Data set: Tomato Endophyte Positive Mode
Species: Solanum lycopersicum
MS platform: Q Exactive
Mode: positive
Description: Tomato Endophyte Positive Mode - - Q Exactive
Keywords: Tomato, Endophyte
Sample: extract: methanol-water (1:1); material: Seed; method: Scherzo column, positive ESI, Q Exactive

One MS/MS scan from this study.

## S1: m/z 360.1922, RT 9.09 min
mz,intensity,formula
80.0497,12,C5H6N+
81.0449,42,C4H5N2+
81.0700,12,C6H9+
95.0605,41,C5H7N2+
95.0855,10,C7H11+
158.0716,27,C9H8N3+
159.0796,29,
160.0868,19,C9H10N3+
172.0871,65,C10H10N3+
173.0951,18,
174.1028,21,C10H12N3+
186.1029,10,C11H12N3+
216.0771,15,C11H10N3O2+
256.1808,27,C16H22N3+
266.1648,10,
273.1601,11,C16H21N2O2+ loss of C3H5NO2
284.1754,105,C17H22N3O+ loss of C2H4O3
300.1707,24,C17H22N3O2+ loss of C2H4O2
316.2018,58,C18H26N3O2+ loss of CO2
328.1656,240,C18H22N3O3+ loss of CH4O
343.1726,13,
360.1924,999,precursor
Result: Ion C19H26N3O4+, likely [M+H]+ of C19H25N3O4; structure open.
